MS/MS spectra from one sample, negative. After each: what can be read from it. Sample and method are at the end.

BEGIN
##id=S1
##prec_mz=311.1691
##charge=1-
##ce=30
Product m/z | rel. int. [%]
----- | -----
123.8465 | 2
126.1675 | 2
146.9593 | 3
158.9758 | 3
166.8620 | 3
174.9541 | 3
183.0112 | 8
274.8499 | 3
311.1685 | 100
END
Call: Best ion formula, uncertain: C17H27O3S-. This spectrum alone may not be enough to confirm it. Retention time: 37.7 min.

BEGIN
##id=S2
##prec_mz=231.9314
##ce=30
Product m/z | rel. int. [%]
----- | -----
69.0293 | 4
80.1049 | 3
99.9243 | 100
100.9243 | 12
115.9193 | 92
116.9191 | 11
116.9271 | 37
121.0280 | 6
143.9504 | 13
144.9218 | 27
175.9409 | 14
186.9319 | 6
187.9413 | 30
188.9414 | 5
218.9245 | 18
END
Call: Likely inorganic or metal-containing ion. Confidence 0.80. Retention time: 37.7 min.

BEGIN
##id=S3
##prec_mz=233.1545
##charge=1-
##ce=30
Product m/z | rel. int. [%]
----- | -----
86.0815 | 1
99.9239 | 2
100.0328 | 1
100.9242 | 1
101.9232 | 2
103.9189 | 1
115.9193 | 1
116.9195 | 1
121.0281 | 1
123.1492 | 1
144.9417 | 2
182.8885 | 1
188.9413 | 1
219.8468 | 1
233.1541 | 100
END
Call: Likely inorganic or metal-containing ion. Confidence 0.80. Retention time: 38.0 min.

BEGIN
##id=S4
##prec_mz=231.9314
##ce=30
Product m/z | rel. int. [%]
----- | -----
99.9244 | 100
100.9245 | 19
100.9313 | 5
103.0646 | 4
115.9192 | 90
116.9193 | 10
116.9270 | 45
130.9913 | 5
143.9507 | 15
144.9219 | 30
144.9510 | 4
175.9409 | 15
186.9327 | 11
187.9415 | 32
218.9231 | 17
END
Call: Likely inorganic or metal-containing ion. Confidence 0.80. Retention time: 38.0 min.

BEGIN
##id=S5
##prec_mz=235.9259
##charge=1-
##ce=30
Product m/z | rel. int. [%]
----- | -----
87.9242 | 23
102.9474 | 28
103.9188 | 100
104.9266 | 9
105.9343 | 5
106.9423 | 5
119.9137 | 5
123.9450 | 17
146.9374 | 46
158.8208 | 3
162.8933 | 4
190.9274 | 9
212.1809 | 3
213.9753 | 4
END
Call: Likely inorganic or metal-containing ion. Confidence 0.80. Retention time: 38.1 min.

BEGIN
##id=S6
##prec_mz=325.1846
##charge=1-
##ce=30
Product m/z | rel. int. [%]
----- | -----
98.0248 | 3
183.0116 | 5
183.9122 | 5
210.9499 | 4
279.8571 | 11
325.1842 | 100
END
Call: Best ion formula, uncertain: C18H29O3S-. This spectrum alone may not be enough to confirm it. Retention time: 38.3 min.

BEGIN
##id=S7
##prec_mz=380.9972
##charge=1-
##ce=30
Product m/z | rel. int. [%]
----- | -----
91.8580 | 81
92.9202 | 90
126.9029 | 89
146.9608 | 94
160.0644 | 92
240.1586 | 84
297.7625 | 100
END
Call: Likely inorganic or metal-containing ion. Confidence 0.65. Retention time: 38.4 min.

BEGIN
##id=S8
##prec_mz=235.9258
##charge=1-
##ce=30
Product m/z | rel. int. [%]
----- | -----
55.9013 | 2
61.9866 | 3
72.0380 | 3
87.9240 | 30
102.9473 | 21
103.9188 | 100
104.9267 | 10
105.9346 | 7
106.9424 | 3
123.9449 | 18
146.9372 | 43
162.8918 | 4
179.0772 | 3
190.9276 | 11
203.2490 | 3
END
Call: Likely inorganic or metal-containing ion. Confidence 0.80. Retention time: 38.4 min.

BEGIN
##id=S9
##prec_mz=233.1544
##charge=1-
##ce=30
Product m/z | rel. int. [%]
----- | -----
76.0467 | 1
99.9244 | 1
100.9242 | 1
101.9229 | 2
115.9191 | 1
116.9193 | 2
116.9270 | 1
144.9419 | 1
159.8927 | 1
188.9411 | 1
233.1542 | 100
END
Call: Likely inorganic or metal-containing ion. Confidence 0.80. Retention time: 38.5 min.

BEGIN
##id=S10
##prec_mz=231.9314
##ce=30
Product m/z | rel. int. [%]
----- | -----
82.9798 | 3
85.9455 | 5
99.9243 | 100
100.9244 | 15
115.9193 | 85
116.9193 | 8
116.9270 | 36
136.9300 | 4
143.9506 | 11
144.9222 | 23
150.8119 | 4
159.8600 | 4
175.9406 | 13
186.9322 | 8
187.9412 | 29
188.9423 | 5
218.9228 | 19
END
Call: Likely inorganic or metal-containing ion. Confidence 0.80. Retention time: 38.6 min.

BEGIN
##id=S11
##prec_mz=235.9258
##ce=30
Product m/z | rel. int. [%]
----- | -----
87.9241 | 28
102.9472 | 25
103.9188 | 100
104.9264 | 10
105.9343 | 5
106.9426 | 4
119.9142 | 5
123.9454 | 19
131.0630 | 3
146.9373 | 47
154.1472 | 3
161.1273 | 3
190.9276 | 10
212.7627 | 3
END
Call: Likely inorganic or metal-containing ion. Confidence 0.80. Retention time: 38.7 min.

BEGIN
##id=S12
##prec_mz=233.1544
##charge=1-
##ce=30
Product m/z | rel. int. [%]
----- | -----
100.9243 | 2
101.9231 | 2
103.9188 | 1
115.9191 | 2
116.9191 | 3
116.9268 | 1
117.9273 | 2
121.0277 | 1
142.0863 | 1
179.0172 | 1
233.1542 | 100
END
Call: Likely inorganic or metal-containing ion. A better scan would help confirm this. Confidence 0.78. Retention time: 38.8 min.

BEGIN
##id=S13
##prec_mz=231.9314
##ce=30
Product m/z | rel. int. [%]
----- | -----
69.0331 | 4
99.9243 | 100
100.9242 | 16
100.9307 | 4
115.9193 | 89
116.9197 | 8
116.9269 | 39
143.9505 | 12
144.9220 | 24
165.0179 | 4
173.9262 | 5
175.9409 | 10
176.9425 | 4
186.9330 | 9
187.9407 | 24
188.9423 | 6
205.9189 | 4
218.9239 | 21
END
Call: Likely inorganic or metal-containing ion. Confidence 0.80. Retention time: 38.9 min.

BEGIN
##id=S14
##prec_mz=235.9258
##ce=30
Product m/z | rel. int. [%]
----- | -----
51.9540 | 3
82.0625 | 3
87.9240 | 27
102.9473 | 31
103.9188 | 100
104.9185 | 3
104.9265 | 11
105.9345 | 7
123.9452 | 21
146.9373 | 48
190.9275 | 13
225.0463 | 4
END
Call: Likely inorganic or metal-containing ion. Confidence 0.80. Retention time: 39.0 min.

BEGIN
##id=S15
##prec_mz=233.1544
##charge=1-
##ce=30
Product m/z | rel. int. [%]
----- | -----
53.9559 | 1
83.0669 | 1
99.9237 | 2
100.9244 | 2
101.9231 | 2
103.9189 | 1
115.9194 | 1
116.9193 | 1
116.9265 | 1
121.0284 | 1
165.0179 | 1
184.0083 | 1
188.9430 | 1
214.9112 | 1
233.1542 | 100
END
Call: Best ion formula, uncertain: C15H21O2-. Retention time: 39.1 min.

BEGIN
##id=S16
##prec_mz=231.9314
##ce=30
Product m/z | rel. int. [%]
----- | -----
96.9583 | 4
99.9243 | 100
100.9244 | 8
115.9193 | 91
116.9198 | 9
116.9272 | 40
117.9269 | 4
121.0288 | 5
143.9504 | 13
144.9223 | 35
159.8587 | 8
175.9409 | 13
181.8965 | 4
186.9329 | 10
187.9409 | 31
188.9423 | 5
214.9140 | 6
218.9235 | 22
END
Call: Likely inorganic or metal-containing ion. Confidence 0.80. Retention time: 39.1 min.

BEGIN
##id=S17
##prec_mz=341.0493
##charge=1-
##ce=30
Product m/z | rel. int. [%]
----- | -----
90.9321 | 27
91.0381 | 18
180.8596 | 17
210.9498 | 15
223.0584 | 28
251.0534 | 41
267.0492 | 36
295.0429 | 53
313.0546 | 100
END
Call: Mass differences fit CO to 313.0546, C2H2O3 to 267.0492. The spectrum may be mixed. Retention time: 39.3 min.

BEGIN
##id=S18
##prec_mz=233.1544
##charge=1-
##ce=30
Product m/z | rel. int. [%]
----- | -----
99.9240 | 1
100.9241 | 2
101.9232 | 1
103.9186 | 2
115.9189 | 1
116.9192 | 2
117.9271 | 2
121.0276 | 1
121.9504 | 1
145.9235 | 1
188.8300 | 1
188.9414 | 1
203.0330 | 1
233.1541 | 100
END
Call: Likely inorganic or metal-containing ion. Confidence 0.80. Retention time: 39.4 min.

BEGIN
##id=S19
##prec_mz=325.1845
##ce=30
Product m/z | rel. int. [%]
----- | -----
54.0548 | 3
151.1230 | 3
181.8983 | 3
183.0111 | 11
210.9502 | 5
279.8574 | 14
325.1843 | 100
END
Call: C18H29O3S-; most likely C18H30O3S as [M-H]-. No structure assigned. Retention time: 39.4 min.

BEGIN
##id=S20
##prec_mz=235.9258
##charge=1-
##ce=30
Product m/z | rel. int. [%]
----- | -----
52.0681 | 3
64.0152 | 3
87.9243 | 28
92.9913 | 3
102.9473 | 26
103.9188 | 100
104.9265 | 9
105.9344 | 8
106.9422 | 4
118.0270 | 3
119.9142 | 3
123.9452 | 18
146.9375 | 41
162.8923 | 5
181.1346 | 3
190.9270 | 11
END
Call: Likely inorganic or metal-containing ion. Confidence 0.80. Retention time: 39.5 min.

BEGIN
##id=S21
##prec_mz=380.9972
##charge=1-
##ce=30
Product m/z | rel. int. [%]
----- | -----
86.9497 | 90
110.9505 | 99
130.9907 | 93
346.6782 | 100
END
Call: Likely inorganic or metal-containing ion. Confidence 0.65. Retention time: 39.5 min.

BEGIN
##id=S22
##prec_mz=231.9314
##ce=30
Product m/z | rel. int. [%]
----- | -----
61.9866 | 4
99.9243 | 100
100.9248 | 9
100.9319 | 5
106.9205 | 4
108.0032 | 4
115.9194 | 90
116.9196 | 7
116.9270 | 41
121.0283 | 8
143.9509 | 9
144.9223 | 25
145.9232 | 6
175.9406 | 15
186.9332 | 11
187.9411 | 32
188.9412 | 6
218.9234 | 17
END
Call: Likely inorganic or metal-containing ion. Confidence 0.80. Retention time: 39.7 min.

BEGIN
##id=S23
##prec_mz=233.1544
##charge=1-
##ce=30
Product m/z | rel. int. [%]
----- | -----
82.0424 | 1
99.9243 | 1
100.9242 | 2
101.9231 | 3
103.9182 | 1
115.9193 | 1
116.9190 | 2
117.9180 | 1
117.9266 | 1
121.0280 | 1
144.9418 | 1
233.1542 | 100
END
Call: Likely inorganic or metal-containing ion. Confidence 0.80. Retention time: 39.9 min.

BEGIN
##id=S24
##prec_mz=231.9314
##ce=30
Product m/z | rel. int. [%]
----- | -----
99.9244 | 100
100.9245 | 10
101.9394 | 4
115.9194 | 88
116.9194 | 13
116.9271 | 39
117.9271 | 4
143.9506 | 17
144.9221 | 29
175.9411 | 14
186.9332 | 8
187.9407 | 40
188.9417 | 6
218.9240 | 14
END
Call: Likely inorganic or metal-containing ion. Confidence 0.80. Retention time: 40.0 min.

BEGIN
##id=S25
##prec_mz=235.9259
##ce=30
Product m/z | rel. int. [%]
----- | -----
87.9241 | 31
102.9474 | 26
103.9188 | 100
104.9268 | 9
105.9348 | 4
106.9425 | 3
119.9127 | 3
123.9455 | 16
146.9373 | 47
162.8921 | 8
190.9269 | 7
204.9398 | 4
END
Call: Likely inorganic or metal-containing ion. Confidence 0.80. Retention time: 40.1 min.

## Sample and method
Organism listed for the study: Reticulitermes speratus
MS platform: Q Exactive
Sample metadata: organism: Reticulitermes speratus; isolate: KF_MT552; tissue: King food
Repository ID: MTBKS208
